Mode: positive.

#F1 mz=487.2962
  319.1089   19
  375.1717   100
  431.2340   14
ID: Tentatively CC(C)(C)c1cc2c(c(C(C)(C)C)c1)OP(=O)(O)Oc1c(cc(C(C)(C)C)cc1C(C)(C)C)C2 (C29H43O4P, [M+H]+). Class: Organic phosphoric acids and derivatives. (p = 0.54). RT = 354 s.
Chance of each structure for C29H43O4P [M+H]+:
- CC(C)(C)c1cc2c(c(C(C)(C)C)c1)OP(=O)(O)Oc1c(cc(C(C)(C)C)cc1C(C)(C)C)C2 0.54
- CC(C)(C)c1ccc2c(C(C)(C)C)c1Cc1c(C(C)(C)C)ccc(c1C(C)(C)C)OP(=O)(O)O2 0.04
- COP1(=O)Oc2c(cc(C(C)(C)C)cc2C(C)(C)C)-c2cc(C(C)(C)C)cc(C(C)(C)C)c2O1 0.04
- CC(C)(C)c1cc2c(c(C(C)(C)C)c1)Cc1c(cc(C(C)(C)C)cc1C(C)(C)C)OP(=O)(O)O2 0.04
- other 0.34
Fragment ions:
- 431.2340: C25H36O4P+ loss of C4H8
- 375.1717: C21H28O4P+
- 319.1089: C17H20O4P+

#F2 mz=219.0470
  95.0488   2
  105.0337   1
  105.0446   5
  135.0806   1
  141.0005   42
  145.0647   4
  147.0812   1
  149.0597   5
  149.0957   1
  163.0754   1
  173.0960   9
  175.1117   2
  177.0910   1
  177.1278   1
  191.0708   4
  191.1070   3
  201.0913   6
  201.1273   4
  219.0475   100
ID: [M+H]+ of C12H10O2S, probably Diphenylsulfone, O=S(=O)(c1ccccc1)c1ccccc1. Class: Benzene and substituted derivatives. (p = 0.89). RT = 359 s.
Chance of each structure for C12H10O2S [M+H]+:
- Diphenylsulfone, O=S(=O)(c1ccccc1)c1ccccc1 0.89
- other 0.11
Fragment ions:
- 219.0475: C12H11O2S+ precursor
- 149.0597: C9H9O2+ loss of C3H2S
- 145.0647: C10H9O+ loss of C2H2OS
- 141.0005: C6H5O2S+ loss of C6H6

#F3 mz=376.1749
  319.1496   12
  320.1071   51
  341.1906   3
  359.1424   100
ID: Tentative composition C20H26NO6+. A better scan would help confirm this. Some main peaks are unassigned, so the spectrum may be mixed. RT = 364 s

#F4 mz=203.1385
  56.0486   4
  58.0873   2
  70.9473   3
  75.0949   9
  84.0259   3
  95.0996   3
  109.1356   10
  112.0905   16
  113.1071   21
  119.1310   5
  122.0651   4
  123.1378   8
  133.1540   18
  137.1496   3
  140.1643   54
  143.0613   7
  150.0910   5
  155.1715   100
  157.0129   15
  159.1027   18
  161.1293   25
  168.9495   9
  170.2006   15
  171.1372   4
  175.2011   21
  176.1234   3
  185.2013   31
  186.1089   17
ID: Tentative composition C9H19N2O3+. A better scan would help confirm this. Some main peaks are unassigned, so the spectrum may be mixed. RT = 365 s

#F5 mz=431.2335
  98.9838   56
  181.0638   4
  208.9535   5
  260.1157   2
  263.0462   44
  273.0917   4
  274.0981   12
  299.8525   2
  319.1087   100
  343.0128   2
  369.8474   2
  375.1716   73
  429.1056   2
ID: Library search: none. Candidate ion formulas, none certain: C25H36O4P+ 0.50. Mass differences fit C4H8 to 375.1716. RT = 366 s

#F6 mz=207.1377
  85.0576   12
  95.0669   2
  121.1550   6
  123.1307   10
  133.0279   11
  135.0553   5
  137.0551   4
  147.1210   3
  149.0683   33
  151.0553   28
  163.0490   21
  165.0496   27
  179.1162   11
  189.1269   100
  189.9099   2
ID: Tentative composition C13H19O2+. RT = 371 s

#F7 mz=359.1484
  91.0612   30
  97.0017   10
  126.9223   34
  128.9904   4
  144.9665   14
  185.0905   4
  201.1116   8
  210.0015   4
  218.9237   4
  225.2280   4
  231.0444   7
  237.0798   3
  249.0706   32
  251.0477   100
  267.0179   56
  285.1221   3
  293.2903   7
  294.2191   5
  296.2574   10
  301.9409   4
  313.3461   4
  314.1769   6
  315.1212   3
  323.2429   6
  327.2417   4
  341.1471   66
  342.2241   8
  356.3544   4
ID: Tentative composition C20H23O6+. A better scan would help confirm this. Some main peaks are unassigned, so the spectrum may be mixed. RT = 372 s

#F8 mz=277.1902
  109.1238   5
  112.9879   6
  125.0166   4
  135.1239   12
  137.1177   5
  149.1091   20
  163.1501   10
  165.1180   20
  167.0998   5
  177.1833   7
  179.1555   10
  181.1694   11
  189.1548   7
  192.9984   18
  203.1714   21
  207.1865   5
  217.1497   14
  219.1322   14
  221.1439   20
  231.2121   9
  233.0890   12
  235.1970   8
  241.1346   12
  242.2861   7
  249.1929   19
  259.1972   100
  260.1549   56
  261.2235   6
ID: Tentative composition C16H25N2O2+. A better scan would help confirm this. RT = 381 s

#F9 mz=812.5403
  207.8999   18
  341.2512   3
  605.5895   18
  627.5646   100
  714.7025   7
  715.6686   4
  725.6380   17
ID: C44H79NO10P+; most likely C44H78NO10P as [M+H]+. No structure assigned. A better scan would help confirm this. (p = 0.75). RT = 383 s.
Fragment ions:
- 605.5895: C43H75N+•

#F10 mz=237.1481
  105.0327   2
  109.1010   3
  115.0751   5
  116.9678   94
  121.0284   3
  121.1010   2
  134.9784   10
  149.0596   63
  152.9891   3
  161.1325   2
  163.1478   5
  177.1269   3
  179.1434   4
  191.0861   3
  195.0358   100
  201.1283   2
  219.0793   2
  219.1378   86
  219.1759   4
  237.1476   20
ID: C14H21O3+; most likely C14H20O3 as [M+H]+. No structure assigned. Some main peaks are unassigned, so the spectrum may be mixed. RT = 384 s

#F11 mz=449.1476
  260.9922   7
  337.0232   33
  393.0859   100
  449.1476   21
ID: Tentative composition C19H31O8P2+. A better scan would help confirm this. (p = 0.71). RT = 385 s.
Chance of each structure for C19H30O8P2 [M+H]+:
- CC(C)(C)c1ccc(OP2(=O)OCC3(COP(=O)(O)OC3)CO2)c(C(C)(C)C)c1 0.32
- other 0.68
Fragment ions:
- 449.1476: C19H31O8P2+ precursor
- 393.0859: C15H23O8P2+ loss of C4H8
- 337.0232: C11H15O8P2+
- 260.9922: C5H11O8P2+

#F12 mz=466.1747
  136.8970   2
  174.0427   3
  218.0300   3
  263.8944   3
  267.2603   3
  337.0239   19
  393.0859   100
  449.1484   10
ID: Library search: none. Candidate ion formulas, none certain: C28H24N3O4+ 0.66. Assuming C28H24N3O4+: assigned ions: 449.1484 C28H21N2O4+, 393.0859 C24H13N2O4+. Mass differences fit NH3 to 449.1484. RT = 388 s

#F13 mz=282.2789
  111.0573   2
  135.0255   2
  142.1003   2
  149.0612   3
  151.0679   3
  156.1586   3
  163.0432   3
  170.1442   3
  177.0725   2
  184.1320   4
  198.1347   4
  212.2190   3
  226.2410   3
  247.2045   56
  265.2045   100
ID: Tentative composition C18H36NO+. Some main peaks are unassigned, so the spectrum may be mixed. RT = 398 s

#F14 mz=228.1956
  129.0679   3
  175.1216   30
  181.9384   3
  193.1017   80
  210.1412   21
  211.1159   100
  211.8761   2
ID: Tentative composition C13H26NO2+. A better scan would help confirm this. Some main peaks are unassigned, so the spectrum may be mixed. RT = 399 s

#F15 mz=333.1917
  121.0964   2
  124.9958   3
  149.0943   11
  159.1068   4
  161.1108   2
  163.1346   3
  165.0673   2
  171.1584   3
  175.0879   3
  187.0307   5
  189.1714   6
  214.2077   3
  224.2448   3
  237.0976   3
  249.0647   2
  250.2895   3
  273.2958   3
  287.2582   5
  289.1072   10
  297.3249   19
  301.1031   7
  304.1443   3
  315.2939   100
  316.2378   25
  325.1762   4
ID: Composition C17H25N4O3+; not identified further. A better scan would help confirm this. RT = 405 s

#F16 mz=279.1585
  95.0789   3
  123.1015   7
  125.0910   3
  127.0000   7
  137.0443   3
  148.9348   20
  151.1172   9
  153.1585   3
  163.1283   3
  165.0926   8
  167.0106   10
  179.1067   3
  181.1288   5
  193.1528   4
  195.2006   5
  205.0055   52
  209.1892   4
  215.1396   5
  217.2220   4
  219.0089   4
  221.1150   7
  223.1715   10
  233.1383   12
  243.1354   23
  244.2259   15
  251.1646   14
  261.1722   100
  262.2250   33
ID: Composition C16H23O4+; not identified further. A better scan would help confirm this. Some main peaks are unassigned, so the spectrum may be mixed. RT = 412 s

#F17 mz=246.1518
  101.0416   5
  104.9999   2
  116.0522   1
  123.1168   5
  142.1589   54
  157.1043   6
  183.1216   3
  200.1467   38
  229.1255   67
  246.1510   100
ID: Tentatively 2-octyl-1,3-thiazolidine-4-carboxylic acid, CCCCCCCCC1NC(C(=O)O)CS1 (C12H23NO2S, [M+H]+). (p = 0.69). RT = 413 s.
Chance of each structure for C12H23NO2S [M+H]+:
- 2-octyl-1,3-thiazolidine-4-carboxylic acid, CCCCCCCCC1NC(C(=O)O)CS1 0.69
- other 0.31
Fragment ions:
- 246.1510: C12H24NO2S+ precursor
- 229.1255: C12H21O2S+ loss of NH3
- 200.1467: C11H22NS+ loss of CH2O2
- 157.1043: C9H17S+ loss of C3H7NO2
- 142.1589: C9H20N+
- 123.1168: C9H15+
- 101.0416: C5H9S+

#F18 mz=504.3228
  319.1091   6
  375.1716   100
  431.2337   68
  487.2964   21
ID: Tentative composition C29H47NO4P+. (p = 0.59). RT = 415 s.
Chance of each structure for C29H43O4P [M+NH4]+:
- CC(C)(C)c1cc2c(c(C(C)(C)C)c1)OP(=O)(O)Oc1c(cc(C(C)(C)C)cc1C(C)(C)C)C2 0.47
- other 0.53
Fragment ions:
- 487.2964: C29H44O4P+ loss of NH3
- 431.2337: C25H36O4P+ loss of C4H11N
- 375.1716: C21H28O4P+
- 319.1091: C17H20O4P+

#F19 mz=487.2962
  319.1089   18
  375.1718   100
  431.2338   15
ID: Tentatively CC(C)(C)c1cc2c(c(C(C)(C)C)c1)OP(=O)(O)Oc1c(cc(C(C)(C)C)cc1C(C)(C)C)C2 (C29H43O4P, [M+H]+). (p = 0.54). RT = 416 s.
Chance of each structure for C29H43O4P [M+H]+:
- CC(C)(C)c1cc2c(c(C(C)(C)C)c1)OP(=O)(O)Oc1c(cc(C(C)(C)C)cc1C(C)(C)C)C2 0.54
- CC(C)(C)c1ccc2c(C(C)(C)C)c1Cc1c(C(C)(C)C)ccc(c1C(C)(C)C)OP(=O)(O)O2 0.04
- COP1(=O)Oc2c(cc(C(C)(C)C)cc2C(C)(C)C)-c2cc(C(C)(C)C)cc(C(C)(C)C)c2O1 0.04
- CC(C)(C)c1cc2c(c(C(C)(C)C)c1)Cc1c(cc(C(C)(C)C)cc1C(C)(C)C)OP(=O)(O)O2 0.04
- other 0.34
Fragment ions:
- 431.2338: C25H36O4P+ loss of C4H8
- 375.1718: C21H28O4P+
- 319.1089: C17H20O4P+

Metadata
Organism: Homo sapiens
Instrument: LTQ Orbitrap Velos
Sample: material: Calu-3 2B4 cells; treatment: MERS-CoV delta16 mutant infection; method: lipidomics, positive mode; time: 3 hours
Dataset: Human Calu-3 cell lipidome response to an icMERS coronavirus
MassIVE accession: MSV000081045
